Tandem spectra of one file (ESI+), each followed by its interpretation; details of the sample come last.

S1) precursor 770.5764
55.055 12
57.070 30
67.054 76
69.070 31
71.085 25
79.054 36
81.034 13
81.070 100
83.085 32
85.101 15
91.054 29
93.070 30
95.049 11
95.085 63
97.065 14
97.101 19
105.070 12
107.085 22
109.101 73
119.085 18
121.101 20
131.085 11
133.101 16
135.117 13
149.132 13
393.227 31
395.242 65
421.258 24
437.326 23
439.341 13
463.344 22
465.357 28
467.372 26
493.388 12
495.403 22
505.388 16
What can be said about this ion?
Small ions: 149.132 C11H17+, 135.117 C10H15+, 133.101 C10H13+, 131.085 C10H11+, 119.085 C9H11+, 109.101 C8H13+, 107.085 C8H11+, 105.070 C8H9+, 97.101 C7H13+, 97.065 C6H9O+, 95.085 C7H11+, 95.049 C6H7O+, 93.070 C7H9+, 91.054 C7H7+, 85.101 C6H13+, 83.085 C6H11+, 81.070 C6H9+, 81.034 C5H5O+, 79.054 C6H7+, 71.085 C5H11+, 69.070 C5H9+, 67.054 C5H7+, 57.070 C4H9+, 55.055 C4H7+. Often a marker: 91.054 (benzyl or tropylium); isomers are possible. Collision energy 27.5.

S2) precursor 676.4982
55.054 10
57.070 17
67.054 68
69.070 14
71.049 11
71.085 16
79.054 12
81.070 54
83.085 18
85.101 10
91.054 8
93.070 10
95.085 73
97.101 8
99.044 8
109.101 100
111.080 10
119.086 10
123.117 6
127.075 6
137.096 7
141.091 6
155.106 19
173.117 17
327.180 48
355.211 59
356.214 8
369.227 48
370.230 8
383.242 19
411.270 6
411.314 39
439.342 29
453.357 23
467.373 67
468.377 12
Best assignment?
Small ions: 173.117 C9H17O3+, 155.106 C9H15O2+, 141.091 C8H13O2+, 137.096 C9H13O+, 127.075 C7H11O2+, 119.086 C9H11+, 111.080 C7H11O+, 109.101 C8H13+, 99.044 C5H7O2+, 97.101 C7H13+, 95.085 C7H11+, 93.070 C7H9+, 91.054 C7H7+, 85.101 C6H13+, 83.085 C6H11+, 81.070 C6H9+, 79.054 C6H7+, 71.085 C5H11+, 71.049 C4H7O+, 69.070 C5H9+, 67.054 C5H7+, 57.070 C4H9+, 55.054 C4H7+. Collision energy 27.5.

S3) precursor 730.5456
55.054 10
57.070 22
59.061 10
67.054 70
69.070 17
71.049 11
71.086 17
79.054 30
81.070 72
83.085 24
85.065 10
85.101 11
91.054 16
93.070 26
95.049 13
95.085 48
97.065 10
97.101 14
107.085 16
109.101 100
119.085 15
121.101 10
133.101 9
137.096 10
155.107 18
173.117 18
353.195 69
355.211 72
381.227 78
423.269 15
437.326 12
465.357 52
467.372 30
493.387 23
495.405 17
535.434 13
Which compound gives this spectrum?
Tentative composition C40H76NO10+. Collision energy 27.5.
Annotated peaks: m/z 55.054 C4H7+; m/z 57.070 C4H9+; m/z 67.054 C5H7+; m/z 69.070 C5H9+; m/z 71.049 C4H7O+; m/z 71.086 C5H11+; m/z 79.054 C6H7+; m/z 81.070 C6H9+; m/z 83.085 C6H11+; m/z 85.065 C5H9O+; m/z 85.101 C6H13+; m/z 91.054 C7H7+; m/z 93.070 C7H9+; m/z 95.049 C6H7O+; m/z 95.085 C7H11+; m/z 97.065 C6H9O+; m/z 97.101 C7H13+; m/z 107.085 C8H11+; m/z 109.101 C8H13+; m/z 119.085 C9H11+; m/z 133.101 C10H13+; m/z 137.096 C9H13O+; m/z 155.107 C9H15O2+; m/z 173.117 C9H17O3+; m/z 353.195 C19H29O6+; m/z 355.211 C19H31O6+; m/z 381.227 C21H33O6+; m/z 437.326 C26H45O5+; m/z 465.357 C28H49O5+; m/z 467.372 C28H51O5+; m/z 493.387 C30H53O5+; m/z 495.405 C30H55O5+; m/z 535.434 C33H59O5+

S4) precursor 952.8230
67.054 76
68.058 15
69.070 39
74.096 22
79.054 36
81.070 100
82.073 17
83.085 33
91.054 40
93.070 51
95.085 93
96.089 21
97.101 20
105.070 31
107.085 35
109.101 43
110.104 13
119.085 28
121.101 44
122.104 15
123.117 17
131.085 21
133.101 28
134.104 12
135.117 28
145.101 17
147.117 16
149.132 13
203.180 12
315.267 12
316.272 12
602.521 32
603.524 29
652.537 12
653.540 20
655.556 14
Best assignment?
Composition C61H108NO6+; not identified further. The selected precursor is its M+2 isotope peak. Collision energy 27.5.

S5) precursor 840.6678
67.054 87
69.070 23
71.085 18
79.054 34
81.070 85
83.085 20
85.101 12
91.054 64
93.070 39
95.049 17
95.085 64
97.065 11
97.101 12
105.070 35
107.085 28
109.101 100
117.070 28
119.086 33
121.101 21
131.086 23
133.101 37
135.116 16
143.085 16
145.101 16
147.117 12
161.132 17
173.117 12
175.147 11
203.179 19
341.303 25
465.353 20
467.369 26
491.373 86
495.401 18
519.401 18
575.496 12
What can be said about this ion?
Small ions: 173.117 C9H17O3+, 161.132 C12H17+, 147.117 C11H15+, 145.101 C11H13+, 143.085 C11H11+, 135.116 C10H15+, 133.101 C10H13+, 131.086 C10H11+, 119.086 C9H11+, 117.070 C9H9+, 109.101 C8H13+, 107.085 C8H11+, 105.070 C8H9+, 97.101 C7H13+, 97.065 C6H9O+, 95.085 C7H11+, 95.049 C6H7O+, 93.070 C7H9+, 91.054 C7H7+, 85.101 C6H13+, 83.085 C6H11+, 81.070 C6H9+, 79.054 C6H7+, 71.085 C5H11+, 69.070 C5H9+, 67.054 C5H7+. Often a marker: 91.054 (benzyl or tropylium); isomers are possible. Collision energy 27.5.

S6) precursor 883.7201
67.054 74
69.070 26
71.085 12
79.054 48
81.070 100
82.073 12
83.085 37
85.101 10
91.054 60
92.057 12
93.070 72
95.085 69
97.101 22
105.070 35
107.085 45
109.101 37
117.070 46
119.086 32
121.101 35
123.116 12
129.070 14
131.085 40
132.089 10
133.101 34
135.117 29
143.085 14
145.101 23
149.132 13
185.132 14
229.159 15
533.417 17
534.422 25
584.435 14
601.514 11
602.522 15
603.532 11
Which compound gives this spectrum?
Small ions: 149.132 C11H17+, 145.101 C11H13+, 143.085 C11H11+, 135.117 C10H15+, 133.101 C10H13+, 131.085 C10H11+, 129.070 C10H9+, 119.086 C9H11+, 117.070 C9H9+, 109.101 C8H13+, 107.085 C8H11+, 105.070 C8H9+, 97.101 C7H13+, 95.085 C7H11+, 93.070 C7H9+, 91.054 C7H7+, 85.101 C6H13+, 83.085 C6H11+, 81.070 C6H9+, 79.054 C6H7+, 71.085 C5H11+, 69.070 C5H9+, 67.054 C5H7+. Often a marker: 91.054 (benzyl or tropylium); isomers are possible. Collision energy 27.5.

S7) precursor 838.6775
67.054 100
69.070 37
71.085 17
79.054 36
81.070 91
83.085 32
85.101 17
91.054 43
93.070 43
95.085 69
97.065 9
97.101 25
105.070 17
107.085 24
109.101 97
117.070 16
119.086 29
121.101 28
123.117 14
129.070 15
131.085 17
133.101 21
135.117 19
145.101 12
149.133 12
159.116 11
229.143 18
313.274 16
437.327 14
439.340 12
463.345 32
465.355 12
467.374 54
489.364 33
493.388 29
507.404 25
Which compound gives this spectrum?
Small ions: 159.116 C12H15+, 149.133 C11H17+, 145.101 C11H13+, 135.117 C10H15+, 133.101 C10H13+, 131.085 C10H11+, 129.070 C10H9+, 119.086 C9H11+, 117.070 C9H9+, 109.101 C8H13+, 107.085 C8H11+, 105.070 C8H9+, 97.101 C7H13+, 97.065 C6H9O+, 95.085 C7H11+, 93.070 C7H9+, 91.054 C7H7+, 85.101 C6H13+, 83.085 C6H11+, 81.070 C6H9+, 79.054 C6H7+, 71.085 C5H11+, 69.070 C5H9+, 67.054 C5H7+. Often a marker: 91.054 (benzyl or tropylium); isomers are possible. Collision energy 27.5.

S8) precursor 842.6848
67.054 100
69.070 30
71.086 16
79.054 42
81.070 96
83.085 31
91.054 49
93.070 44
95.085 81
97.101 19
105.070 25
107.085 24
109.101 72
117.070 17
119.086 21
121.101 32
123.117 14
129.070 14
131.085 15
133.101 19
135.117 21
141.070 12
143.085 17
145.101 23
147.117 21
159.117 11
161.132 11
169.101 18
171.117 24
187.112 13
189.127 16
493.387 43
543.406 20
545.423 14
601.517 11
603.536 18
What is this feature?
Ion C52H92NO7+, likely [M+NH4]+ of C52H88O7; structure open. This scan alone may not settle the call. Collision energy 27.5.
Annotated peaks: m/z 67.054 C5H7+; m/z 69.070 C5H9+; m/z 71.086 C5H11+; m/z 79.054 C6H7+; m/z 81.070 C6H9+; m/z 83.085 C6H11+; m/z 91.054 C7H7+; m/z 93.070 C7H9+; m/z 95.085 C7H11+; m/z 97.101 C7H13+; m/z 105.070 C8H9+; m/z 107.085 C8H11+; m/z 109.101 C8H13+; m/z 117.070 C9H9+; m/z 119.086 C9H11+; m/z 129.070 C10H9+; m/z 131.085 C10H11+; m/z 133.101 C10H13+; m/z 135.117 C10H15+; m/z 141.070 C11H9+; m/z 143.085 C11H11+; m/z 145.101 C11H13+; m/z 147.117 C11H15+; m/z 159.117 C12H15+; m/z 161.132 C12H17+; m/z 169.101 C13H13+; m/z 171.117 C13H15+; m/z 187.112 C13H15O+; m/z 189.127 C13H17O+; m/z 601.517 C39H69O4+; m/z 603.536 C39H71O4+

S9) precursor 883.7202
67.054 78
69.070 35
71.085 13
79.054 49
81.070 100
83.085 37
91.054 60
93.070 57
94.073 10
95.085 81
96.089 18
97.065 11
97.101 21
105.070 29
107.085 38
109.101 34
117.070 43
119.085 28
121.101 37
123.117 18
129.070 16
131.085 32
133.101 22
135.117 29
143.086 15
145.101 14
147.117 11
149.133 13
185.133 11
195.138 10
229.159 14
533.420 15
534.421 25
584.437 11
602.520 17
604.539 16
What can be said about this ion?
Small ions: 149.133 C11H17+, 147.117 C11H15+, 145.101 C11H13+, 143.086 C11H11+, 135.117 C10H15+, 133.101 C10H13+, 131.085 C10H11+, 129.070 C10H9+, 119.085 C9H11+, 117.070 C9H9+, 109.101 C8H13+, 107.085 C8H11+, 105.070 C8H9+, 97.101 C7H13+, 97.065 C6H9O+, 95.085 C7H11+, 93.070 C7H9+, 91.054 C7H7+, 83.085 C6H11+, 81.070 C6H9+, 79.054 C6H7+, 71.085 C5H11+, 69.070 C5H9+, 67.054 C5H7+. Often a marker: 91.054 (benzyl or tropylium); isomers are possible. Collision energy 27.5.

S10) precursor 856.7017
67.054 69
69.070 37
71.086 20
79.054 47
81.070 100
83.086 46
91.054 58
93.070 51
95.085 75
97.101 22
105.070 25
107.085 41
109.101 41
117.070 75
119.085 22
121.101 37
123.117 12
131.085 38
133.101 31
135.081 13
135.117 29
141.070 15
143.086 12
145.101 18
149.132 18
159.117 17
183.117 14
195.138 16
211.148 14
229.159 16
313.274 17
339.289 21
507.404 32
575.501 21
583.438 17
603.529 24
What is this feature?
Tentative composition C53H94NO7+. Collision energy 27.5.
Annotated peaks: m/z 67.054 C5H7+; m/z 69.070 C5H9+; m/z 71.086 C5H11+; m/z 79.054 C6H7+; m/z 81.070 C6H9+; m/z 83.086 C6H11+; m/z 91.054 C7H7+; m/z 93.070 C7H9+; m/z 95.085 C7H11+; m/z 97.101 C7H13+; m/z 105.070 C8H9+; m/z 107.085 C8H11+; m/z 109.101 C8H13+; m/z 117.070 C9H9+; m/z 119.085 C9H11+; m/z 131.085 C10H11+; m/z 133.101 C10H13+; m/z 135.081 C9H11O+; m/z 135.117 C10H15+; m/z 141.070 C11H9+; m/z 143.086 C11H11+; m/z 145.101 C11H13+; m/z 149.132 C11H17+; m/z 159.117 C12H15+; m/z 183.117 C14H15+; m/z 195.138 C12H19O2+; m/z 211.148 C16H19+; m/z 229.159 C16H21O+; m/z 313.274 C19H37O3+; m/z 339.289 C21H39O3+; m/z 507.404 C31H55O5+

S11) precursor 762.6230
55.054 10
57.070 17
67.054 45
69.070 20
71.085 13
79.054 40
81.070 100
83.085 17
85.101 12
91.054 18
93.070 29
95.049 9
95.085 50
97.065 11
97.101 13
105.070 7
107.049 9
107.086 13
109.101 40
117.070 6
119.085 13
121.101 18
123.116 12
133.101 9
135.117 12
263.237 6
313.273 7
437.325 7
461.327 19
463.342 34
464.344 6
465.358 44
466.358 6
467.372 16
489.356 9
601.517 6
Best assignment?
Small ions: 135.117 C10H15+, 133.101 C10H13+, 119.085 C9H11+, 117.070 C9H9+, 109.101 C8H13+, 107.086 C8H11+, 107.049 C7H7O+, 105.070 C8H9+, 97.101 C7H13+, 97.065 C6H9O+, 95.085 C7H11+, 95.049 C6H7O+, 93.070 C7H9+, 91.054 C7H7+, 85.101 C6H13+, 83.085 C6H11+, 81.070 C6H9+, 79.054 C6H7+, 71.085 C5H11+, 69.070 C5H9+, 67.054 C5H7+, 57.070 C4H9+, 55.054 C4H7+. Often a marker: 91.054 (benzyl or tropylium); isomers are possible. Collision energy 27.5.

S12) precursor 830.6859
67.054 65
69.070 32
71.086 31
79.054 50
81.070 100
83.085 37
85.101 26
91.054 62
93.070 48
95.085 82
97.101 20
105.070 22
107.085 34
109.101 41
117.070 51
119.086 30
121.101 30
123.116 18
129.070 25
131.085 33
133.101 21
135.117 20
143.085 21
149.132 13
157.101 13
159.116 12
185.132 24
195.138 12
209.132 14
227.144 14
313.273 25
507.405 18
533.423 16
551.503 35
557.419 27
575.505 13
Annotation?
Tentative composition C51H92NO7+. This spectrum alone may not be enough to confirm it. Collision energy 27.5.
Annotated peaks: m/z 67.054 C5H7+; m/z 69.070 C5H9+; m/z 71.086 C5H11+; m/z 79.054 C6H7+; m/z 81.070 C6H9+; m/z 83.085 C6H11+; m/z 85.101 C6H13+; m/z 91.054 C7H7+; m/z 93.070 C7H9+; m/z 95.085 C7H11+; m/z 97.101 C7H13+; m/z 105.070 C8H9+; m/z 107.085 C8H11+; m/z 109.101 C8H13+; m/z 117.070 C9H9+; m/z 119.086 C9H11+; m/z 129.070 C10H9+; m/z 131.085 C10H11+; m/z 133.101 C10H13+; m/z 135.117 C10H15+; m/z 143.085 C11H11+; m/z 149.132 C11H17+; m/z 157.101 C12H13+; m/z 159.116 C12H15+; m/z 185.132 C14H17+; m/z 195.138 C12H19O2+; m/z 209.132 C16H17+; m/z 313.273 C19H37O3+; m/z 507.405 C31H55O5+; m/z 551.503 C35H67O4+; m/z 557.419 C35H57O5+
Chance of each structure for C51H88O7 [M+NH4]+: 16:0-Glc-Stigmasterol, CCCCCCCCCCCCCCCC(=O)OCC1OC(OC2CCC3(C)C(=CCC4C3CCC3(C)C(C(C)C=CC(CC)C(C)C)CCC43)C2)C(O)C(O)C1O: 0.27; CCCCCCCCCCCCCCCCC(=O)OCC1OC(OC2CCC3(C)C(=CCC4C3CCC3(C)C(C(C)C=CC(C)C(C)C)CCC43)C2)C(O)C(O)C1O: 0.04; none of these: 0.69

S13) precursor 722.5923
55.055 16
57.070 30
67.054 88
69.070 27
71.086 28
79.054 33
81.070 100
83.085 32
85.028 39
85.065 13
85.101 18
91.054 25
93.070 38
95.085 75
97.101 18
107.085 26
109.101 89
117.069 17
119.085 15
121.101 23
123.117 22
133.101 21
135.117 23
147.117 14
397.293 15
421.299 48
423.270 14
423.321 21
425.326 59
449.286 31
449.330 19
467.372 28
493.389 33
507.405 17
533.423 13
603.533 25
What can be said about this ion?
Tentative composition C43H80NO7+. Collision energy 27.5.
Annotated peaks: m/z 55.055 C4H7+; m/z 57.070 C4H9+; m/z 67.054 C5H7+; m/z 69.070 C5H9+; m/z 71.086 C5H11+; m/z 79.054 C6H7+; m/z 81.070 C6H9+; m/z 83.085 C6H11+; m/z 85.028 C4H5O2+; m/z 85.065 C5H9O+; m/z 85.101 C6H13+; m/z 91.054 C7H7+; m/z 93.070 C7H9+; m/z 95.085 C7H11+; m/z 97.101 C7H13+; m/z 107.085 C8H11+; m/z 109.101 C8H13+; m/z 117.069 C9H9+; m/z 119.085 C9H11+; m/z 133.101 C10H13+; m/z 135.117 C10H15+; m/z 147.117 C11H15+; m/z 397.293 C23H41O5+; m/z 425.326 C25H45O5+; m/z 467.372 C28H51O5+; m/z 493.389 C30H53O5+; m/z 507.405 C31H55O5+; m/z 603.533 C39H71O4+

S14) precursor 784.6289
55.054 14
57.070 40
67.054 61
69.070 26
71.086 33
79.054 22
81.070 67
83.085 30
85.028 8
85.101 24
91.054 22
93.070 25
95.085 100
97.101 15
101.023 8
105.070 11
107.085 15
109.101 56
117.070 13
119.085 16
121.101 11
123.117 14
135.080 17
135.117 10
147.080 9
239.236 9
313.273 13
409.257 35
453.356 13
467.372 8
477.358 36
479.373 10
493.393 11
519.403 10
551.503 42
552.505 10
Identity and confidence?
Small ions: 135.117 C10H15+, 135.080 C9H11O+, 119.085 C9H11+, 117.070 C9H9+, 109.101 C8H13+, 107.085 C8H11+, 105.070 C8H9+, 101.023 C4H5O3+, 97.101 C7H13+, 95.085 C7H11+, 93.070 C7H9+, 91.054 C7H7+, 85.101 C6H13+, 85.028 C4H5O2+, 83.085 C6H11+, 81.070 C6H9+, 79.054 C6H7+, 71.086 C5H11+, 69.070 C5H9+, 67.054 C5H7+, 57.070 C4H9+, 55.054 C4H7+. Often a marker: 91.054 (benzyl or tropylium); isomers are possible. Collision energy 27.5.

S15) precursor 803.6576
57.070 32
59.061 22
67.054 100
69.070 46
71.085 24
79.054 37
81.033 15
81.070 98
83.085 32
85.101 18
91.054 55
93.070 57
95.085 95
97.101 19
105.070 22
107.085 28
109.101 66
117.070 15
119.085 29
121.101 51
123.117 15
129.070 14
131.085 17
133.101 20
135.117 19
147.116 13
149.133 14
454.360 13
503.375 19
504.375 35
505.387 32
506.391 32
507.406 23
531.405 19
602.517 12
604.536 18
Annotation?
Small ions: 149.133 C11H17+, 147.116 C11H15+, 135.117 C10H15+, 133.101 C10H13+, 131.085 C10H11+, 129.070 C10H9+, 119.085 C9H11+, 117.070 C9H9+, 109.101 C8H13+, 107.085 C8H11+, 105.070 C8H9+, 97.101 C7H13+, 95.085 C7H11+, 93.070 C7H9+, 91.054 C7H7+, 85.101 C6H13+, 83.085 C6H11+, 81.070 C6H9+, 81.033 C5H5O+, 79.054 C6H7+, 71.085 C5H11+, 69.070 C5H9+, 67.054 C5H7+, 59.061 C2H7N2+, 57.070 C4H9+. Often a marker: 91.054 (benzyl or tropylium); isomers are possible. Collision energy 27.5.

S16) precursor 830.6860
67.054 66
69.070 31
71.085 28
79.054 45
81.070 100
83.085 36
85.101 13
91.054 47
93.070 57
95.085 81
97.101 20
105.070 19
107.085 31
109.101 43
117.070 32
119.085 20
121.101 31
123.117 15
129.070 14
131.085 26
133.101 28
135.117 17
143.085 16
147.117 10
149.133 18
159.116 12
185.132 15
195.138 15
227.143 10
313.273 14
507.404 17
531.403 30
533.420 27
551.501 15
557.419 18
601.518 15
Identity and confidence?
Tentatively 16:0-Glc-Stigmasterol, CCCCCCCCCCCCCCCC(=O)OCC1OC(OC2CCC3(C)C(=CCC4C3CCC3(C)C(C(C)C=CC(CC)C(C)C)CCC43)C2)C(O)C(O)C1O or a related isomer (C51H88O7, [M+NH4]+). This spectrum alone may not be enough to confirm it. Collision energy 27.5.
Annotated peaks: m/z 67.054 C5H7+; m/z 69.070 C5H9+; m/z 71.085 C5H11+; m/z 79.054 C6H7+; m/z 81.070 C6H9+; m/z 83.085 C6H11+; m/z 85.101 C6H13+; m/z 91.054 C7H7+; m/z 93.070 C7H9+; m/z 95.085 C7H11+; m/z 97.101 C7H13+; m/z 105.070 C8H9+; m/z 107.085 C8H11+; m/z 109.101 C8H13+; m/z 117.070 C9H9+; m/z 119.085 C9H11+; m/z 129.070 C10H9+; m/z 131.085 C10H11+; m/z 133.101 C10H13+; m/z 135.117 C10H15+; m/z 143.085 C11H11+; m/z 147.117 C11H15+; m/z 149.133 C11H17+; m/z 159.116 C12H15+; m/z 185.132 C14H17+; m/z 195.138 C12H19O2+; m/z 227.143 C16H19O+; m/z 313.273 C19H37O3+; m/z 507.404 C31H55O5+; m/z 531.403 C33H55O5+; m/z 533.420 C33H57O5+; m/z 551.501 C35H67O4+; m/z 557.419 C35H57O5+; m/z 601.518 C39H69O4+
Chance of each structure for C51H88O7 [M+NH4]+: 16:0-Glc-Stigmasterol, CCCCCCCCCCCCCCCC(=O)OCC1OC(OC2CCC3(C)C(=CCC4C3CCC3(C)C(C(C)C=CC(CC)C(C)C)CCC43)C2)C(O)C(O)C1O: 0.32; CCCCCCCCCCCCCCCCC(=O)OCC1OC(OC2CCC3(C)C(=CCC4C3CCC3(C)C(C(C)C=CC(C)C(C)C)CCC43)C2)C(O)C(O)C1O: 0.05; none of these: 0.63
